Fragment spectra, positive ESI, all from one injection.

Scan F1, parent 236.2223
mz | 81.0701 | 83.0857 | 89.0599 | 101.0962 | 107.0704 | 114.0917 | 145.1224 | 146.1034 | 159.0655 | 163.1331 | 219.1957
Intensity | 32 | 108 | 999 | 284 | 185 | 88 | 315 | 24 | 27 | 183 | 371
ann | - | C6H11+ | - | C6H13O+ | C4H11O3+ | - | - | - | - | C8H19O3+ loss of C4H11N | C12H27O3+ loss of NH3
ID: [M+NH4]+ of C12H26O3, probably 1-[2-(2-butoxyethoxy)ethoxy]butane, CCCCOCCOCCOCCCC. Likely class: Organooxygen compounds. tR 10.0 min.
Ranked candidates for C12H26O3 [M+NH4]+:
- 1-[2-(2-butoxyethoxy)ethoxy]butane, CCCCOCCOCCOCCCC 0.80
- not listed 0.20

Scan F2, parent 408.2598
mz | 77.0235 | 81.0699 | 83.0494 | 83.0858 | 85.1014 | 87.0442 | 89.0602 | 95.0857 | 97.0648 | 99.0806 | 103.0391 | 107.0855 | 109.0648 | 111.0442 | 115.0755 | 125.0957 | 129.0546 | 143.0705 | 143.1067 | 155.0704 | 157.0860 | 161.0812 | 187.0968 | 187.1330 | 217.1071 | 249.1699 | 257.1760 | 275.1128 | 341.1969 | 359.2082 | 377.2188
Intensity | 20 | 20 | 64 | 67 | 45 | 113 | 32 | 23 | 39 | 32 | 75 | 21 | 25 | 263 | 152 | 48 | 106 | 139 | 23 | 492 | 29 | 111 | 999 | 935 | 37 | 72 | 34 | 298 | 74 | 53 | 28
ann | - | - | C5H7O+ | C6H11+ | C6H13+ | C4H7O2+ | - | - | - | - | C4H7O3+ | - | - | C6H7O2+ | C6H11O2+ | C8H13O+ | C6H9O3+ | C7H11O3+ | - | C8H11O3+ | - | C7H13O4+ | C9H15O4+ | C10H19O3+ | - | C12H25O5+ | - | - | C18H29O6+ loss of CH9NO2 | C18H31O7+ loss of CH7NO | -
ID: C19H38NO8+; most likely C19H34O8 as [M+NH4]+. No structure assigned. tR 10.1 min.

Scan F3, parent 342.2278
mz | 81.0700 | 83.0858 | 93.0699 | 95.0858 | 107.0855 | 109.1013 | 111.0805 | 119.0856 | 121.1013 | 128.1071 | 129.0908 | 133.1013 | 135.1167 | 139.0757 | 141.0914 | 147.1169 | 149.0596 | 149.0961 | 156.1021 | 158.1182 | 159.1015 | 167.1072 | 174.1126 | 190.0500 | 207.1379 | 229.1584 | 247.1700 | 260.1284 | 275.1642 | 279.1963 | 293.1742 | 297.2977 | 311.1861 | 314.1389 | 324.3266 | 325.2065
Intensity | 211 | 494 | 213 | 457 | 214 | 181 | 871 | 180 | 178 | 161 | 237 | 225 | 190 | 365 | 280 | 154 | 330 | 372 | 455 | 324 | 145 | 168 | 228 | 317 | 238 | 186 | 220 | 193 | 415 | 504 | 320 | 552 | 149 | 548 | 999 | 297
ann | C6H9+ | C6H11+ | C7H9+ | C7H11+ | C8H11+ | C8H13+ | C7H11O+ | C9H11+ | C9H13+ | - | C7H13O2+ | C10H13+ | C10H15+ | C8H11O2+ | C8H13O2+ | C11H15+ | C9H9O2+ | C10H13O+ | C8H14NO2+ | C8H16NO2+ | C8H15O3+ | C10H15O2+ | C8H16NO3+ | - | C13H19O2+ | C16H21O+ | C16H23O2+ loss of C2H9NO3 | - | C17H23O3+ loss of CH9NO2 | C17H27O3+ loss of CH5NO2 | C17H25O4+ loss of CH7NO | - | C17H27O5+ loss of CH5N | - | - | -
ID: Ion formula C18H32NO5+; adduct and structure open. tR 10.1 min.

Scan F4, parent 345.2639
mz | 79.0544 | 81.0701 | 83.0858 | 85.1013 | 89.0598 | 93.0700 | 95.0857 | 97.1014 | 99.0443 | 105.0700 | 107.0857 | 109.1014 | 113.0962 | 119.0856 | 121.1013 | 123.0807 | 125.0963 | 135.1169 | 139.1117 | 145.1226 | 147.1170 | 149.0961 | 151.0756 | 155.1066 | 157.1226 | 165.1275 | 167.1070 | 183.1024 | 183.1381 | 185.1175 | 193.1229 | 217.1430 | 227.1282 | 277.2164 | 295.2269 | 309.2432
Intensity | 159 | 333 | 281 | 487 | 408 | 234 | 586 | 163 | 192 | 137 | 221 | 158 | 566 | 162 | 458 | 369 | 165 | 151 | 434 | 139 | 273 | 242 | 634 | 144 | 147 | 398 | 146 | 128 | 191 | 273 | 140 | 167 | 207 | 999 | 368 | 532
ann | C6H7+ | C6H9+ | C6H11+ | C6H13+ | - | C7H9+ | C7H11+ | C7H13+ | C5H7O2+ | C8H9+ | C8H11+ | C8H13+ | C7H13O+ | C9H11+ | C9H13+ | C8H11O+ | C8H13O+ | C10H15+ | C9H15O+ | C8H17O2+ | C11H15+ | C10H13O+ | C9H11O2+ | C9H15O2+ | C9H17O2+ | C11H17O+ | C10H15O2+ | C10H15O3+ | C11H19O2+ | C10H17O3+ | - | C11H21O4+ | - | C18H29O2+ loss of CH8O3 | C18H31O3+ loss of CH6O2 | C19H33O3+ loss of 2 H2O
ID: A weak lead: FA 18:1;O3 methyl ester, C19H36O5, [M+H]+. tR 10.2 min.

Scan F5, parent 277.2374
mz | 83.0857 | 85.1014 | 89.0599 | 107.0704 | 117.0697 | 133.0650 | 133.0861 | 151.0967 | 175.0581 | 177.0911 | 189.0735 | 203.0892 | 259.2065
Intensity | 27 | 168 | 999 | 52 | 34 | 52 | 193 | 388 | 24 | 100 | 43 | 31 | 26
ann | - | C6H13+ | - | C4H11O3+ | - | - | - | C6H15O4+ | - | - | - | - | -
ID: [M+H]+ of C15H32O4, probably 2-[2-(2-nonoxyethoxy)ethoxy]ethanol, CCCCCCCCCOCCOCCOCCO. Likely class: Organooxygen compounds. tR 10.1 min.
Ranked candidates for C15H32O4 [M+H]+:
- 2-[2-(2-nonoxyethoxy)ethoxy]ethanol, CCCCCCCCCOCCOCCOCCO 0.72
- 2-[2-[2-(2-methyloctoxy)ethoxy]ethoxy]ethanol, CCCCCCC(C)COCCOCCOCCO 0.03
- not listed 0.25

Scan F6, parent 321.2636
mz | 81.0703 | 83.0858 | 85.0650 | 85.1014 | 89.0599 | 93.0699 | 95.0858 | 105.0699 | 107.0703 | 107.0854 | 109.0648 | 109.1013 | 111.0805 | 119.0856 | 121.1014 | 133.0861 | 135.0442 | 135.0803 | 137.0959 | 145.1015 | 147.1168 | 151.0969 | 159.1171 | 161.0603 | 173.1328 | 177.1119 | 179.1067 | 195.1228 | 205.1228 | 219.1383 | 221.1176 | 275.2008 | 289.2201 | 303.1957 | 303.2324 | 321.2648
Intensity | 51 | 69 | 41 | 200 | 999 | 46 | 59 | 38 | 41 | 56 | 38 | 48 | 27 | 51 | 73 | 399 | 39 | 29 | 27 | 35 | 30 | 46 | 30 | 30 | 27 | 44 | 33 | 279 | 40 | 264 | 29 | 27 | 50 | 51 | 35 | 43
ann | C6H9+ | C6H11+ | C5H9O+ | C6H13+ | - | C7H9+ | C7H11+ | - | C4H11O3+ | C8H11+ | - | C8H13+ | - | C9H11+ | C9H13+ | - | - | - | - | - | - | C6H15O4+ | - | - | - | - | - | C8H19O5+ | - | - | - | - | - | - | - | C17H37O5+ (precursor)
ID: Tentatively 2-[2-[2-(2-nonoxyethoxy)ethoxy]ethoxy]ethanol, CCCCCCCCCOCCOCCOCCOCCO or a related isomer (C17H36O5, [M+H]+). Likely class: Organooxygen compounds. tR 10.1 min.
Ranked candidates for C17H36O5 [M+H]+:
- 2-[2-[2-(2-nonoxyethoxy)ethoxy]ethoxy]ethanol, CCCCCCCCCOCCOCCOCCOCCO 0.20
- not listed 0.80

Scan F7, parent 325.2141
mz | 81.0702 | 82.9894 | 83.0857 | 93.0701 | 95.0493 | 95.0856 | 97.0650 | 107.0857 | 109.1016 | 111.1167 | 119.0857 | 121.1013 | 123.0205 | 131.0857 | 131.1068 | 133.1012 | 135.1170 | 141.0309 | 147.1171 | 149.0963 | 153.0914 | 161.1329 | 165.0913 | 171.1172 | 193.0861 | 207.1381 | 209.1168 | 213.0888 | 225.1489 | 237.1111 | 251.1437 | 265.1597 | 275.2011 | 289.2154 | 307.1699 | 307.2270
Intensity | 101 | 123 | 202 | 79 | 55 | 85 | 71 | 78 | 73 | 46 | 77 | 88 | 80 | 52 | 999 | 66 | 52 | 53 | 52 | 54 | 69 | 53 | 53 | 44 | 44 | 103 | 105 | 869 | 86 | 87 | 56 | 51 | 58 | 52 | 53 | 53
ann | C6H9+ | H4O3P+ | C6H11+ | C7H9+ | C6H7O+ | C7H11+ | C6H9O+ | C8H11+ | C8H13+ | C8H15+ | C9H11+ | C9H13+ | C3H8O3P+ | C10H11+ | C7H15O2+ | C10H13+ | C10H15+ | C3H10O4P+ | C11H15+ | C10H13O+ | C9H13O2+ | C12H17+ | C10H13O2+ | C13H15+ | - | C13H19O2+ | - | C7H18O5P+ | - | - | - | - | - | - | - | -
ID: Ion formula probably C15H34O5P+. A better scan would help confirm this. tR 10.1 min.

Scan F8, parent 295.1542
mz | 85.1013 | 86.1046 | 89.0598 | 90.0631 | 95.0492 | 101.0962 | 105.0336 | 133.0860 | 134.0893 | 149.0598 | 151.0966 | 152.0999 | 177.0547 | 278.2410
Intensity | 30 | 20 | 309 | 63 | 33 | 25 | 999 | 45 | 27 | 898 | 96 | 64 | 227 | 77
ann | - | - | C4H9O2+ | - | - | - | C7H5O+ | C6H13O3+ | - | C9H9O2+ | C6H15O4+ | - | C10H9O3+ | -
ID: Tentatively 2-(2-butoxyethoxy)ethyl 2-oxo-2-phenylacetate, CCCCOCCOCCOC(=O)C(=O)c1ccccc1 or a related isomer (C16H22O5, [M+H]+). Likely class: Benzene and substituted derivatives. tR 10.1 min.
Ranked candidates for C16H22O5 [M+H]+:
- 2-(2-butoxyethoxy)ethyl 2-oxo-2-phenylacetate, CCCCOCCOCCOC(=O)C(=O)c1ccccc1 0.35
- not listed 0.65

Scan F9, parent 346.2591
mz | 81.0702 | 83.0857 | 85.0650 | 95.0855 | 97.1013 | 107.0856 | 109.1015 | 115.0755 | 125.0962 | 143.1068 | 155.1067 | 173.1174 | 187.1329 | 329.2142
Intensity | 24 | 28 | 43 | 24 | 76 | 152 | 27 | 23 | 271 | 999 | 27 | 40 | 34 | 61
ann | - | - | C5H9O+ | - | C7H13+ | C8H11+ | - | - | C8H13O+ | C8H15O2+ | - | C9H17O3+ | - | -
ID: C18H36NO5+; most likely C18H32O5 as [M+NH4]+. No structure assigned. tR 10.1 min.

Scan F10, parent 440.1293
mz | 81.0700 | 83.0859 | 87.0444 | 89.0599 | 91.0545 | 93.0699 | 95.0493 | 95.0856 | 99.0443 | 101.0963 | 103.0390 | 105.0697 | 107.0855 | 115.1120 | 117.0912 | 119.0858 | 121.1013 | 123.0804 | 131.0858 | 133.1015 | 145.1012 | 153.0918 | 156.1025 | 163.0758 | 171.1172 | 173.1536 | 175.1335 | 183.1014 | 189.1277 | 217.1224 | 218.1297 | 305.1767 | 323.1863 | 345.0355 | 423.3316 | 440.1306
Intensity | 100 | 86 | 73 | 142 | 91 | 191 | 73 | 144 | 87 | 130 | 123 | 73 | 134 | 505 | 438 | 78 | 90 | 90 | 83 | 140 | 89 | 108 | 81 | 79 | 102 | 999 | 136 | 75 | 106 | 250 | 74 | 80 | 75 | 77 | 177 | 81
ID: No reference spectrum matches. Ranked ion formulas (unconfirmed): C18H22N3O10+ (95% of fragment height). Low-mass fragments fit 171.1172 C13H15+, 156.1025 C8H14NO2+, 153.0918 C9H13O2+, 145.1012 C11H13+, 133.1015 C10H13+, 131.0858 C10H11+, 121.1013 C9H13+, 119.0858 C9H11+, 117.0912 C6H13O2+, 115.1120 C7H15O+, 107.0855 C8H11+, 105.0697 C8H9+, 103.0390 C4H7O3+, 101.0963 C6H13O+, 99.0443 C5H7O2+, 95.0856 C7H11+, 95.0493 C6H7O+, 93.0699 C7H9+, 91.0545 C7H7+, 89.0599 C4H9O2+, 87.0444 C4H7O2+, 83.0859 C6H11+, 81.0700 C6H9+. tR 10.1 min.

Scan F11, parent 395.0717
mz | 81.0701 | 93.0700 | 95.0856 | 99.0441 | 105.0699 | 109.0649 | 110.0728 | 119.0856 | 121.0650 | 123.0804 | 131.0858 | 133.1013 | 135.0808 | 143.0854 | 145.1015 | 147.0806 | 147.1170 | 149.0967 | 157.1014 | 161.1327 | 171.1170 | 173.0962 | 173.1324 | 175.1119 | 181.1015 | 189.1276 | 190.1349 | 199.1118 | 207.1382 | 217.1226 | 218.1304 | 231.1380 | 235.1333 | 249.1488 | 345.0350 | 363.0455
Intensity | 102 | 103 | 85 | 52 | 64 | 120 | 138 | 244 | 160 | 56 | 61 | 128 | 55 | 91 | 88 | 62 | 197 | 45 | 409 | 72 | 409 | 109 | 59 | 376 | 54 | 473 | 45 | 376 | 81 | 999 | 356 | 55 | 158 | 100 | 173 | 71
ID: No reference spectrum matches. Formula: undetermined. Low-mass fragments fit 173.1324 C13H17+, 171.1170 C13H15+, 161.1327 C12H17+, 157.1014 C12H13+, 147.1170 C11H15+, 145.1015 C11H13+, 143.0854 C11H11+, 135.0808 C9H11O+, 133.1013 C10H13+, 131.0858 C10H11+, 121.0650 C8H9O+, 119.0856 C9H11+, 109.0649 C7H9O+, 105.0699 C8H9+, 99.0441 C5H7O2+, 95.0856 C7H11+, 93.0700 C7H9+, 81.0701 C6H9+. tR 10.1 min.

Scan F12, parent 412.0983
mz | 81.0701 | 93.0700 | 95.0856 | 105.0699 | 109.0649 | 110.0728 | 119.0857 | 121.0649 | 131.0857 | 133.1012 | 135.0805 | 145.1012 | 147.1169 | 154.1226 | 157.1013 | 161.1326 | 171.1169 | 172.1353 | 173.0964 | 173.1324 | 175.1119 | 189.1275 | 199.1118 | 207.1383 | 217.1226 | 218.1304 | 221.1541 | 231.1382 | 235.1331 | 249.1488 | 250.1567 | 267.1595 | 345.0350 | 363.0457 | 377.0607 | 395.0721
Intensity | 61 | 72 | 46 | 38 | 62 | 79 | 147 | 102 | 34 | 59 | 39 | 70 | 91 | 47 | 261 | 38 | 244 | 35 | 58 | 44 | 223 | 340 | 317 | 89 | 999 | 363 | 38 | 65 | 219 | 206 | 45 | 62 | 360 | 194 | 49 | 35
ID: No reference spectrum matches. Ranked ion formulas (unconfirmed): C17H22N3O5S2+ (100% of fragment height). Low-mass fragments fit 171.1169 C13H15+, 157.1013 C12H13+, 147.1169 C11H15+, 145.1012 C11H13+, 133.1012 C10H13+, 121.0649 C8H9O+, 119.0857 C9H11+, 109.0649 C7H9O+, 93.0700 C7H9+, 81.0701 C6H9+. tR 10.1 min.

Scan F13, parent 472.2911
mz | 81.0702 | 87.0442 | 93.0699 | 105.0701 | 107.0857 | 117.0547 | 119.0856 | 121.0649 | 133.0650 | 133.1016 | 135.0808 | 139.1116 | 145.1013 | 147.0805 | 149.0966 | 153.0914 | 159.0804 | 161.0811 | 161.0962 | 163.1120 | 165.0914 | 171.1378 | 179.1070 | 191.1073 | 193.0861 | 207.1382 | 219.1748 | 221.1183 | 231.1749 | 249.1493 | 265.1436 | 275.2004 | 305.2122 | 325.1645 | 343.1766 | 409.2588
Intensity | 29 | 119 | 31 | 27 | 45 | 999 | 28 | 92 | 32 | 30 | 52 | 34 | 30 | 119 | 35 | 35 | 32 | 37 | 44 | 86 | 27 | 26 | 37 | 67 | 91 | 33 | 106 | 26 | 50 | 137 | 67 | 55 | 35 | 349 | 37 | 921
ann | - | C4H7O2+ | - | - | C8H11+ | C5H9O3+ | - | C8H9O+ | - | - | C9H11O+ | - | - | C10H11O+ | - | - | - | - | C11H13O+ | C11H15O+ | - | - | - | C12H15O2+ | C11H13O3+ | - | C15H23O+ | - | C16H23O+ | C15H21O3+ | C15H21O4+ | C18H27O2+ | - | C17H25O6+ | - | C23H37O6+ loss of CH5NO2
ID: C24H42NO8+; most likely C24H38O8 as [M+NH4]+. No structure assigned. tR 10.0 min.

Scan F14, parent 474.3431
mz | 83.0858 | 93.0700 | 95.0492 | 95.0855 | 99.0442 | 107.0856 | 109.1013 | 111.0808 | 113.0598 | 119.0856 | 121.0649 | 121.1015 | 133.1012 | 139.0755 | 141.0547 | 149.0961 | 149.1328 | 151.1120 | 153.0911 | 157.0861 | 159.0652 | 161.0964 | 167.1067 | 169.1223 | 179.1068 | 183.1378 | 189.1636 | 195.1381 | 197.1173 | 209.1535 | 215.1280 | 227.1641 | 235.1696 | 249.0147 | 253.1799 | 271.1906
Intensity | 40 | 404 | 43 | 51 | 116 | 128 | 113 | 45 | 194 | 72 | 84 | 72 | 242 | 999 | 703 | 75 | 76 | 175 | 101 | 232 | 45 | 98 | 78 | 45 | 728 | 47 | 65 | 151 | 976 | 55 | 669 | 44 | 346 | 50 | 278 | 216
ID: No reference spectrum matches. Ranked ion formulas (unconfirmed): C25H48NO7+ (100% of fragment height). Assuming C25H48NO7+: fragment formulas: 271.1906 C15H27O4+, 253.1799 C15H25O3+, 235.1696 C15H23O2+, 227.1641 C13H23O3+, 215.1280 C11H19O4+, 209.1535 C13H21O2+, 197.1173 C11H17O3+, 195.1381 C12H19O2+, 189.1636 C14H21+, 183.1378 C11H19O2+, 179.1068 C11H15O2+, 169.1223 C10H17O2+, 167.1067 C10H15O2+, 161.0964 C11H13O+, 159.0652 C7H11O4+, 157.0861 C8H13O3+, 153.0911 C9H13O2+, 151.1120 C10H15O+, 149.1328 C11H17+, 149.0961 C10H13O+, 141.0547 C7H9O3+, 139.0755 C8H11O2+, 133.1012 C10H13+, 121.1015 C9H13+, 121.0649 C8H9O+, 119.0856 C9H11+, 113.0598 C6H9O2+, 111.0808 C7H11O+, 109.1013 C8H13+, 107.0856 C8H11+, 99.0442 C5H7O2+, 95.0855 C7H11+, 95.0492 C6H7O+, 93.0700 C7H9+, 83.0858 C6H11+. tR 10.2 min.

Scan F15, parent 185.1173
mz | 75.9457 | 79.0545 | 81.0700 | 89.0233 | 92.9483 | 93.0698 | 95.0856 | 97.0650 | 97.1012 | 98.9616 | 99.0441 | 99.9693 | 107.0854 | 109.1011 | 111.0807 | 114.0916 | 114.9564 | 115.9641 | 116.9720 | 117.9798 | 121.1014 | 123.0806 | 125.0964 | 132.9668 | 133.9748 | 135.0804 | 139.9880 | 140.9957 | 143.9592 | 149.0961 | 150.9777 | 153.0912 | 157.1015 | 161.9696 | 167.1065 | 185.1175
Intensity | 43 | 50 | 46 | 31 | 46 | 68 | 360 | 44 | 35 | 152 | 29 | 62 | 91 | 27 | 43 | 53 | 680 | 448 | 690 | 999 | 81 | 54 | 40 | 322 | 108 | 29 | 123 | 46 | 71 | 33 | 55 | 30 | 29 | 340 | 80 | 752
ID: Ion formula probably C10H17O3+. A better scan would help confirm this. Some main peaks are unassigned, so the spectrum may be mixed. tR 10.1 min.

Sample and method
Source given for the study: environmental samples
Mass spectrometer: Q Exactive
Study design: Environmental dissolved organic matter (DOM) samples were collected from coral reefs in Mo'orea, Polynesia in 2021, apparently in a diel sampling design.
Material: reef water dissolved organic matter
Setting: coral reef
Project: Moorea2021 Diel PearlJam Recharge
Accession: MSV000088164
